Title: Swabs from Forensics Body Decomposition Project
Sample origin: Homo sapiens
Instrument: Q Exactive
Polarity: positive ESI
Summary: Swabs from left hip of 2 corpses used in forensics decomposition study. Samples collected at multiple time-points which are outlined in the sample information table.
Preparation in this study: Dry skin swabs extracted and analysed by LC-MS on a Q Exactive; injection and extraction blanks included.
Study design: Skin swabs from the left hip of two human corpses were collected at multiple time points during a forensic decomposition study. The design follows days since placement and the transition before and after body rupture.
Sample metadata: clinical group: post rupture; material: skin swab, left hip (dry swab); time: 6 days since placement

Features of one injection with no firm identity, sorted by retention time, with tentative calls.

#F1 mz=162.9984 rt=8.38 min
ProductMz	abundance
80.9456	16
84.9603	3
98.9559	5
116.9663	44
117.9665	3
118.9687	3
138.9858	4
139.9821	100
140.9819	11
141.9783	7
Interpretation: Reads as inorganic or metal-containing ion. Estimated probability 0.80.

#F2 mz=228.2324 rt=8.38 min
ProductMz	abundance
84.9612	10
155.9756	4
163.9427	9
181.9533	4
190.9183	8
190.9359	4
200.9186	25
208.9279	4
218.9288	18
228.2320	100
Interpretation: Reads as inorganic or metal-containing ion. A better scan would help confirm this. Estimated probability 0.71.

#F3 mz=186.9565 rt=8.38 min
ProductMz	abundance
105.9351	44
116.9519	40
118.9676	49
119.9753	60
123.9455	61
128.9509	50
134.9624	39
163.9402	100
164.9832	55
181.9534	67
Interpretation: Reads as inorganic or metal-containing ion. Estimated probability 0.80.

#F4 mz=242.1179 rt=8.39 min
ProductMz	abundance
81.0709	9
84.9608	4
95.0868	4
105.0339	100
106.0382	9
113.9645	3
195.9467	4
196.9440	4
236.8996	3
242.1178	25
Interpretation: Best ion formula, uncertain: C15H16NO2+. A better scan would help confirm this. Estimated probability 0.83.
Fragment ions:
- 242.1178 = C15H16NO2+ (precursor)
- 105.0339 = C7H5O+
- 81.0709 = C6H9+

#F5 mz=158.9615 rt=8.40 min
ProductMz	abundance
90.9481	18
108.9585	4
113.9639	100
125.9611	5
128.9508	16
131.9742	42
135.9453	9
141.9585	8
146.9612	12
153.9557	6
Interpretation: Reads as inorganic or metal-containing ion. Estimated probability 0.80.

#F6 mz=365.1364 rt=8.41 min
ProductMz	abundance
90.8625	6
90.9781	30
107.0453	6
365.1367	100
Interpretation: Best ion formula, uncertain: C20H22NaO5+. Estimated probability 0.64.
Fragment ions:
- 365.1367 = C20H22NaO5+ (precursor)
- 90.9781 = C3NaO2+

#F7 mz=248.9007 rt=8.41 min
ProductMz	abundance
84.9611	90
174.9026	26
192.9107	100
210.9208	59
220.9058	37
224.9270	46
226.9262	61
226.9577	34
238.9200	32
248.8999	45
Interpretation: Reads as inorganic or metal-containing ion. Estimated probability 0.80.

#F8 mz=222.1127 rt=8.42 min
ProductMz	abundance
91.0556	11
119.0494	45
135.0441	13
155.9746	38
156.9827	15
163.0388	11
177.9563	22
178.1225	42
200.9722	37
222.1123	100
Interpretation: The ion is C12H16NO3+.

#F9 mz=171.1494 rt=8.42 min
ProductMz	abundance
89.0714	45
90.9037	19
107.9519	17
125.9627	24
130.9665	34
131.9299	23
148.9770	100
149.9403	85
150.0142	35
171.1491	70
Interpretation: Best ion formula, uncertain: C9H19N2O+. The call may need more than this one scan. Some main peaks are unassigned, so the spectrum may be mixed.

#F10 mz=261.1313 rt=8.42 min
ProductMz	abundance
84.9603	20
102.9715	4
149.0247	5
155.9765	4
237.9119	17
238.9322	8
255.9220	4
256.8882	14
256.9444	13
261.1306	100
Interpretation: Reads as inorganic or metal-containing ion. Estimated probability 0.80.

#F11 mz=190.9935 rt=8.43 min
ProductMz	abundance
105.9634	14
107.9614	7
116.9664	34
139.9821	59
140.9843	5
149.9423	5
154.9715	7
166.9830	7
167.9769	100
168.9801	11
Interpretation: Reads as inorganic or metal-containing ion. Estimated probability 0.80.

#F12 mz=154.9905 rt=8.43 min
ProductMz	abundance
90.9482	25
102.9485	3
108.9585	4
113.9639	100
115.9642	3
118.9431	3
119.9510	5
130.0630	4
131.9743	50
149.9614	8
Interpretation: Reads as inorganic or metal-containing ion. Estimated probability 0.80.

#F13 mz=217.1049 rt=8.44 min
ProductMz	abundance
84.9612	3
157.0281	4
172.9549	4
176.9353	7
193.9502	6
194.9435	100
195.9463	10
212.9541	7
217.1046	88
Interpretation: Reads as inorganic or metal-containing ion. Estimated probability 0.80.

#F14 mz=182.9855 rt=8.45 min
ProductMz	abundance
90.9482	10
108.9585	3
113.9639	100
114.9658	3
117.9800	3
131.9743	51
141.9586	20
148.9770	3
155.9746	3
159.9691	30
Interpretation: Reads as inorganic or metal-containing ion. Estimated probability 0.80.

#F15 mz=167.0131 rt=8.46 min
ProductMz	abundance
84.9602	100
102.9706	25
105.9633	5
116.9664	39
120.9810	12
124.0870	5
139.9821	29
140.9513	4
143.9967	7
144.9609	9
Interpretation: Reads as inorganic or metal-containing ion. Estimated probability 0.80.

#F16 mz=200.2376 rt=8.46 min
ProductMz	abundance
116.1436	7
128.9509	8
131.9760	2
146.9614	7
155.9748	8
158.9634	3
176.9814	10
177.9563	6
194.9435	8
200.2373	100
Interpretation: Reads as inorganic or metal-containing ion. Estimated probability 0.80.

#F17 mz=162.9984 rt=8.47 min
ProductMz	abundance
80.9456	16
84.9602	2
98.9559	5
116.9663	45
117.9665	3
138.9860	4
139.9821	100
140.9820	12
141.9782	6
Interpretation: Reads as inorganic or metal-containing ion. Estimated probability 0.80.

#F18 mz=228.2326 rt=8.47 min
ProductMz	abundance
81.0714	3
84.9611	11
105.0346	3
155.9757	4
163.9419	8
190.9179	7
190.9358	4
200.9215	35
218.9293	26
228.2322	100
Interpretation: Reads as inorganic or metal-containing ion. A better scan would help confirm this. Estimated probability 0.68.

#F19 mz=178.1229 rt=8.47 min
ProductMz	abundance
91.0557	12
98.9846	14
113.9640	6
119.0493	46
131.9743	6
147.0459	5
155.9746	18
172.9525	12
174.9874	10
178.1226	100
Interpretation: The ion is C11H16NO+.

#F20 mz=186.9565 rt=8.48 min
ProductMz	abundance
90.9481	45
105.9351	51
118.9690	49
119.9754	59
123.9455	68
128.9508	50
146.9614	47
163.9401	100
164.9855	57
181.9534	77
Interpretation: Reads as inorganic or metal-containing ion. Estimated probability 0.80.

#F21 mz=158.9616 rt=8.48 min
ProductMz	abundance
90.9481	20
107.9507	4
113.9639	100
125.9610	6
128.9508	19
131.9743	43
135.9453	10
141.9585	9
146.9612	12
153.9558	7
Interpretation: Reads as inorganic or metal-containing ion. Estimated probability 0.80.

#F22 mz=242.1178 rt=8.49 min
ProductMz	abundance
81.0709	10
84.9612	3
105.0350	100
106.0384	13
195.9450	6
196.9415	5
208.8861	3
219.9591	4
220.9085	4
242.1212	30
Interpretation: Best ion formula, uncertain: C15H16NO2+. A better scan would help confirm this. Estimated probability 0.82.
Fragment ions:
- 105.0350 = C7H5O+
- 81.0709 = C6H9+

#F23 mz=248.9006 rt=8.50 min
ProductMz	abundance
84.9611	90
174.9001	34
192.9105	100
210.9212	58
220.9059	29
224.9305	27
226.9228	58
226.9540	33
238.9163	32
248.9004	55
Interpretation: Reads as inorganic or metal-containing ion. Estimated probability 0.80.

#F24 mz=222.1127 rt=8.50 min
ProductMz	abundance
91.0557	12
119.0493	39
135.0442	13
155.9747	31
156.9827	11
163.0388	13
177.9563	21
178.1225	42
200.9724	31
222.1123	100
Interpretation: The ion is C12H16NO3+.

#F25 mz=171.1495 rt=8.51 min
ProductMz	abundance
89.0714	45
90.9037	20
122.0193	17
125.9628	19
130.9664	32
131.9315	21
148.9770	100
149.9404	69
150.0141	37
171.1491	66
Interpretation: Best ion formula, uncertain: C9H19N2O+. The call may need more than this one scan. Some main peaks are unassigned, so the spectrum may be mixed.

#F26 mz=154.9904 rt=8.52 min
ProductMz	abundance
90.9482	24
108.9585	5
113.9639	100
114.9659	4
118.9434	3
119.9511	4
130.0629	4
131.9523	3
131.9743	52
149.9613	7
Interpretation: Reads as inorganic or metal-containing ion. Estimated probability 0.80.

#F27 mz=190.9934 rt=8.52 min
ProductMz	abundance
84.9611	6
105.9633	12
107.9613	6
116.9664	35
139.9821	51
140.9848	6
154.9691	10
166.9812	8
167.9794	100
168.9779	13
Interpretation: Reads as inorganic or metal-containing ion. Estimated probability 0.80.

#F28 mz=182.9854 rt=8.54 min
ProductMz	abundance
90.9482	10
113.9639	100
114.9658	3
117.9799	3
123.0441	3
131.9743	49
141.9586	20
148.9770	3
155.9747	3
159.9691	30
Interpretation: Reads as inorganic or metal-containing ion. Estimated probability 0.80.

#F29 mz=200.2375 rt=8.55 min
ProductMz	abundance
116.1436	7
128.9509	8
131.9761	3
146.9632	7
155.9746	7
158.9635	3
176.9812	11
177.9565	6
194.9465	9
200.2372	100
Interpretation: Reads as inorganic or metal-containing ion. Estimated probability 0.80.

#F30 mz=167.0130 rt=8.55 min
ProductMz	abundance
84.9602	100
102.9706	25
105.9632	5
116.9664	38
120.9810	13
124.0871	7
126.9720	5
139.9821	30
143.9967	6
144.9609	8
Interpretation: Reads as inorganic or metal-containing ion. Estimated probability 0.80.

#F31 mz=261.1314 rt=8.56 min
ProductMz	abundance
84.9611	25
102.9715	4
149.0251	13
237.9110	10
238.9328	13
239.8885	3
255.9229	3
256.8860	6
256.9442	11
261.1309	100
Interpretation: The ion is C10H22NaO6+. This ion alone may not settle the call.

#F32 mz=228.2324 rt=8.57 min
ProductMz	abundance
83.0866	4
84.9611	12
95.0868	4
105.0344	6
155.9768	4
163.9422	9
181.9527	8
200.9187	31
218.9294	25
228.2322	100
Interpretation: Reads as inorganic or metal-containing ion. A better scan would help confirm this. Estimated probability 0.77.

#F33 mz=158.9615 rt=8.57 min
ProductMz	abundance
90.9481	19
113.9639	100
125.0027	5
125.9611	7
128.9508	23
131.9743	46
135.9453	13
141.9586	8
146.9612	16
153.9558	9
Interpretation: Reads as inorganic or metal-containing ion. Estimated probability 0.80.

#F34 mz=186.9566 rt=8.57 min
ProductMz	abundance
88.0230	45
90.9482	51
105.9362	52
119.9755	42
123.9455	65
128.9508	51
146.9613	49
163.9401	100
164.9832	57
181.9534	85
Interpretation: Reads as inorganic or metal-containing ion. Estimated probability 0.80.
